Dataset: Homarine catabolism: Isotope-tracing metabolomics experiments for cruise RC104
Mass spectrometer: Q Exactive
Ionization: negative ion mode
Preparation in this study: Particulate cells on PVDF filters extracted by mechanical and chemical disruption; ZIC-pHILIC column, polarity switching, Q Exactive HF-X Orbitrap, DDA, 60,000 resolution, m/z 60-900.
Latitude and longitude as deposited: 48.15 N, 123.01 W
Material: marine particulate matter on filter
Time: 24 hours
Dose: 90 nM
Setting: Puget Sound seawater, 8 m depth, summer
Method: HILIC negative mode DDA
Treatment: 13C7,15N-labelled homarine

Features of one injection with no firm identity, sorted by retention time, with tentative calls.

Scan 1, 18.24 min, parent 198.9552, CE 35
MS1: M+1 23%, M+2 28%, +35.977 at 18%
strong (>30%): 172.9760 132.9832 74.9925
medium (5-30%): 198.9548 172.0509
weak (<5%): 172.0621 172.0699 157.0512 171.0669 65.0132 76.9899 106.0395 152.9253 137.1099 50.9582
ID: Likely inorganic or metal-containing ion. (p = 0.80)

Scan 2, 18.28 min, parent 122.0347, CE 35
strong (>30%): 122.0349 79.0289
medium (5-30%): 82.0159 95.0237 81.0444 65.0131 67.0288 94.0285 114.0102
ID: Losses from the precursor: HCN to 95.0237, HNCO to 79.0289.

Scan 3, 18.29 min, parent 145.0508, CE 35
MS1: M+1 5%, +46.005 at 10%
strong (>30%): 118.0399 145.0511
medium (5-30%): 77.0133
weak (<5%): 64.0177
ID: Best ion formula, uncertain: C6H9O4-. This scan alone may not settle the call. Much of the strong signal is not assigned to this ion.

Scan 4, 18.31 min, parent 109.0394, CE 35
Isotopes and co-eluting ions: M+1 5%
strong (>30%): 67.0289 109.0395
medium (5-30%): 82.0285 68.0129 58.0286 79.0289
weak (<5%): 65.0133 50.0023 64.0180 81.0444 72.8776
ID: Losses from the precursor: HCN to 82.0285, C2H2O to 67.0289.

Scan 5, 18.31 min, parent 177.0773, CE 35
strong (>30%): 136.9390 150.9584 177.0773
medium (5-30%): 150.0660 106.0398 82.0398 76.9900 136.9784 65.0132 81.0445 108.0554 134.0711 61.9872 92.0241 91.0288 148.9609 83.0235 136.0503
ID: Losses from the precursor: HCN to 150.0660, HNCO to 134.0711.

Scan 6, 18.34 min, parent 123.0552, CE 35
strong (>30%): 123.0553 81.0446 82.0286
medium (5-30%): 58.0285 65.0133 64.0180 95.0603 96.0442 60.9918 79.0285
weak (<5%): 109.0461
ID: Losses from the precursor: HCN to 96.0442, CO to 95.0603, C2H2O to 81.0446.

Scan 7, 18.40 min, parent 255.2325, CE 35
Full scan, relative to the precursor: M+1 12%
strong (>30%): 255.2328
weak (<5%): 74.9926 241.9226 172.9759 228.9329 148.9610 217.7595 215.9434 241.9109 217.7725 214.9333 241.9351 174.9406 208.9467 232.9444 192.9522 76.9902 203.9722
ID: Best ion formula, uncertain: C16H31O2-. This scan alone may not settle the call.

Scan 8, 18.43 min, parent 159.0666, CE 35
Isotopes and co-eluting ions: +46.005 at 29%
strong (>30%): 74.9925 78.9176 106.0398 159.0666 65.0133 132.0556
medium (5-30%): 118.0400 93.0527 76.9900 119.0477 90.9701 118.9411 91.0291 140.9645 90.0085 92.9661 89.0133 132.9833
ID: Best ion formula, uncertain: C8H7N4-. This spectrum alone may not be enough to confirm it.
